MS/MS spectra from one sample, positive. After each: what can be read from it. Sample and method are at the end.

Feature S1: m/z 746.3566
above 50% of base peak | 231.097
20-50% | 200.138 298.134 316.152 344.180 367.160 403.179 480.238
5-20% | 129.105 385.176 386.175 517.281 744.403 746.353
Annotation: Unknown. RT = 3.3 min

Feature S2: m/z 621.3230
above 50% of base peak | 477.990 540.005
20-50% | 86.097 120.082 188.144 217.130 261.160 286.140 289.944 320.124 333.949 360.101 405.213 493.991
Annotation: By mass alone: 86.097 C5H12N+. RT = 3.8 min

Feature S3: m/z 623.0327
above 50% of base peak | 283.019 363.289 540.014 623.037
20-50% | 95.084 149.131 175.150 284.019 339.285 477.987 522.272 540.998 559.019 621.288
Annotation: Mass differences fit CH2O2 + H2O to 559.019. RT = 6.5 min

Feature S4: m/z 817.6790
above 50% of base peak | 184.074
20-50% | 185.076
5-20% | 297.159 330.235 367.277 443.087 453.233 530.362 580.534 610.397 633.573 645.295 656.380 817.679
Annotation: A weak lead: PC O-38:2, C46H90NO7P, [M+NH4]+. RT = 7.1 min.
Fragment ions: m/z 817.679 precursor | m/z 184.074 C5H15NO4P+

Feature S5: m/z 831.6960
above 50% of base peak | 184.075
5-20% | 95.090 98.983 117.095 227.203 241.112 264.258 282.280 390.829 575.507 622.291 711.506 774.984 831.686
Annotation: Ion formula probably C47H96N2O7P+. RT = 7.1 min.
Fragment ions: m/z 831.686 precursor | m/z 282.280 C18H36NO+ | m/z 98.983 H4O4P+

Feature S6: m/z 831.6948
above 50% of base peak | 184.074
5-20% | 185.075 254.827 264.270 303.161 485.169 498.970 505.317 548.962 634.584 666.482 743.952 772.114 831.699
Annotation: Likely the lipid SM 42:1;O3 (C47H95N2O7P, [M+H]+). RT = 7.2 min.
Fragment ions: m/z 831.699 precursor | m/z 264.270 C18H34N+ | m/z 184.074 C5H15NO4P+

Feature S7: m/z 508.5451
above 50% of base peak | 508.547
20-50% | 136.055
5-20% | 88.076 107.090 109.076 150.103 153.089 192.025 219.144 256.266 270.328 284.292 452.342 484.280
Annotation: Ion formula probably C34H70NO+. This scan alone may not settle the call. Much of the strong signal is not assigned to this ion. RT = 8.4 min

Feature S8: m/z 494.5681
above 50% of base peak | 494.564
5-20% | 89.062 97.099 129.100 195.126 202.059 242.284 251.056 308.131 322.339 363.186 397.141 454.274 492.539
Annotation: Ion formula probably C34H72N+. This scan alone may not settle the call. RT = 8.5 min

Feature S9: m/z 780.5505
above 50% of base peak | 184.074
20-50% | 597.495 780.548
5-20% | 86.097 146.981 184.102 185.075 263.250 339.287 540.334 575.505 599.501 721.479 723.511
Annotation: Ion C44H79NO8P+, likely [M+H-H2O]+ of C44H80NO9P; structure open. RT = 8.6 min.
Fragment ions: m/z 780.548 precursor | m/z 721.479 C41H70O8P+ loss of C3H9N | m/z 599.501 C39H67O4+ loss of C5H12NO4P | m/z 575.505 C37H67O4+ | m/z 339.287 C21H39O3+ | m/z 86.097 C5H12N+

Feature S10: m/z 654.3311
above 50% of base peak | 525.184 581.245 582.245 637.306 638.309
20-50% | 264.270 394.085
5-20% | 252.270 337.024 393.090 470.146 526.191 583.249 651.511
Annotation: Ion formula probably C33H54NO8P2+. This spectrum alone may not be enough to confirm it. RT = 8.7 min.
Fragment ions: m/z 637.306 C33H51O8P2+ loss of NH3 | m/z 581.245 C29H43O8P2+ loss of C4H11N | m/z 525.184 C25H35O8P2+ loss of C8H19N | m/z 470.146 C21H30NO7P2+ loss of C12H24O | m/z 394.085 C14H22NO8P2+ | m/z 264.270 C18H34N+ | m/z 252.270 C17H34N+

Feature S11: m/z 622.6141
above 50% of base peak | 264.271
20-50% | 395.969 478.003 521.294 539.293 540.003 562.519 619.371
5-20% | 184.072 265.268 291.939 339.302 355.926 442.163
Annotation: A weak lead: Cer 40:1;O2, C40H79NO3, [M+H]+. RT = 8.8 min

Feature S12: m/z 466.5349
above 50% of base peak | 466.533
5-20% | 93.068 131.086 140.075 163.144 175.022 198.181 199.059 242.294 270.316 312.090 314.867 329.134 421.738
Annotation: Ion formula probably C32H68N+. RT = 9.0 min

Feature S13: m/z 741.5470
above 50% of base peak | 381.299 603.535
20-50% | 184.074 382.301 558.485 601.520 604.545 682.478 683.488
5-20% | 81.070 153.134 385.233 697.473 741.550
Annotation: By mass alone: 81.070 C6H9+. RT = 9.2 min

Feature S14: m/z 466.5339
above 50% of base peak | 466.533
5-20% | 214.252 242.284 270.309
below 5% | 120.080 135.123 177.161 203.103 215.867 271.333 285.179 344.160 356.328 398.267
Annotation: Ion formula probably C32H68N+. RT = 9.5 min

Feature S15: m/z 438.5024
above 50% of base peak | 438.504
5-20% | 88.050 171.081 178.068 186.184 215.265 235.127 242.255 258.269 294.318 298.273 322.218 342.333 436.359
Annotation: Ion formula probably C30H64N+. This scan alone may not settle the call. RT = 9.7 min

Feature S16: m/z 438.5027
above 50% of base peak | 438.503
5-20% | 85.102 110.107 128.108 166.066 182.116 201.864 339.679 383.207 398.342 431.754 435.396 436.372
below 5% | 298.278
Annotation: Ion formula probably C30H64N+. This scan alone may not settle the call. RT = 9.8 min

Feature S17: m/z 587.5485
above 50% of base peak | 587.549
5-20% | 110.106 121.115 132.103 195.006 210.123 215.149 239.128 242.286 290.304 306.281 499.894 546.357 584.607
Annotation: Ion formula C36H72N2NaO2+; adduct and structure open. This ion alone may not settle the call. RT = 10.1 min

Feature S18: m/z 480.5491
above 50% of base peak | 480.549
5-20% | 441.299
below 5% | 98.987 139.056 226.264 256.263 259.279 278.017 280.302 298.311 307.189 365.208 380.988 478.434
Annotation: Ion formula probably C33H70N+. This scan alone may not settle the call. RT = 10.2 min

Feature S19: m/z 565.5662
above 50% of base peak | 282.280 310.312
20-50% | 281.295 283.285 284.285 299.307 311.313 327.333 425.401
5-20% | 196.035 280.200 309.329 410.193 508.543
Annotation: Ion formula probably C36H73N2O2+. RT = 10.2 min

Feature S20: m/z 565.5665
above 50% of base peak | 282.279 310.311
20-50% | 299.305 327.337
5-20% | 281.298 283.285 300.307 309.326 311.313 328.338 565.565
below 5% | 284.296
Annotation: [M+H]+ of C36H72N2O2; probably N-[2-(hexadecanoylamino)ethyl]octadecanamide, CCCCCCCCCCCCCCCCCC(=O)NCCNC(=O)CCCCCCCCCCCCCCC or a near isomer. RT = 10.3 min.
Fragment ions: m/z 565.565 precursor | m/z 327.337 C20H43N2O+ | m/z 310.311 C20H40NO+ | m/z 309.326 C20H41N2+ | m/z 299.305 C18H39N2O+ | m/z 284.296 C18H38NO+ | m/z 282.279 C18H36NO+ | m/z 281.298 C18H37N2+
Possible structures for C36H72N2O2 [M+H]+ (probability): N-[2-(hexadecanoylamino)ethyl]octadecanamide, CCCCCCCCCCCCCCCCCC(=O)NCCNC(=O)CCCCCCCCCCCCCCC: 0.72 | not listed: 0.28

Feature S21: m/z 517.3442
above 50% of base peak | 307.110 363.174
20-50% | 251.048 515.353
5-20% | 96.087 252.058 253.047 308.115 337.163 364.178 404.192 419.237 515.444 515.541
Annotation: Ion C31H50O4P+, likely [M+H]+ of C31H49O4P; structure open. Class: Organic phosphoric acids and derivatives. This scan alone may not settle the call. RT = 10.4 min.
Fragment ions: m/z 419.237 C24H36O4P+ loss of C7H14 | m/z 363.174 C20H28O4P+ loss of C11H22 | m/z 307.110 C16H20O4P+
Possible structures for C31H49O4P [M+H]+ (probability): CC(C)OP(=O)(Oc1ccc(C(C)(C)C)cc1C(C)(C)C)Oc1ccc(C(C)(C)C)cc1C(C)(C)C (in silico): 0.13 | CCCOP(=O)(Oc1ccc(C(C)(C)C)cc1C(C)(C)C)Oc1ccc(C(C)(C)C)cc1C(C)(C)C (in silico): 0.06 | not listed: 0.81

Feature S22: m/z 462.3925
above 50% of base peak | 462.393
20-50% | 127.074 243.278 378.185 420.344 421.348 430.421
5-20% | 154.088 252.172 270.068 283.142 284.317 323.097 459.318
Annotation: Ion formula probably C27H53NNaO3+. This ion alone may not settle the call. RT = 10.5 min

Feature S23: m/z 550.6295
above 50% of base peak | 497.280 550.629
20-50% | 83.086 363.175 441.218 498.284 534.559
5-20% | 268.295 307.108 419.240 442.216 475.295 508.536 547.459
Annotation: Ion formula probably C38H80N+. Much of the strong signal is not assigned to this ion. RT = 10.6 min

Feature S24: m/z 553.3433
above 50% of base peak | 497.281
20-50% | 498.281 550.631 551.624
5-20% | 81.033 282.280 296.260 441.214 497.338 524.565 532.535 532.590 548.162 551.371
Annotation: Mass differences fit C4H8 to 497.281. RT = 10.6 min

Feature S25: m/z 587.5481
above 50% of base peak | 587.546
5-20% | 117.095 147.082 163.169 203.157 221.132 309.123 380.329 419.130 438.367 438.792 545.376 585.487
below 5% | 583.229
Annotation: Ion formula probably C36H72N2NaO2+. This ion alone may not settle the call. RT = 10.8 min

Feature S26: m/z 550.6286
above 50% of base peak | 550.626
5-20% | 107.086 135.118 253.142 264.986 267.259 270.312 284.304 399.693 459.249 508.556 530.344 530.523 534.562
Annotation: Ion formula probably C38H80N+. This scan alone may not settle the call. RT = 10.8 min

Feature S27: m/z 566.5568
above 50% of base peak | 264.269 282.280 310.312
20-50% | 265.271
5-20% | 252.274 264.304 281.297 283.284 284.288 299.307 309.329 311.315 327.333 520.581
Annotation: Not annotated. RT = 11.0 min

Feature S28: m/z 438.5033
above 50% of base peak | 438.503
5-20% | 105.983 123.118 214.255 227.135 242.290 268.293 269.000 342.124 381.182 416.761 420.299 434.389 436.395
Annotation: Ion formula probably C30H64N+. This scan alone may not settle the call. RT = 11.0 min

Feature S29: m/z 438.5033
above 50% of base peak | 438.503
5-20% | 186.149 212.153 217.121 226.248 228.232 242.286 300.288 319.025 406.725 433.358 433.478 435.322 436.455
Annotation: Ion formula probably C30H64N+. RT = 11.1 min

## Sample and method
Source given for the study: Homo sapiens
Instrument: maXis
Preparation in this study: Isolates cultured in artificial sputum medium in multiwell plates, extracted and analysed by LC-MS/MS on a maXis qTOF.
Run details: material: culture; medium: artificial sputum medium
Study: CF Strains ASM Media
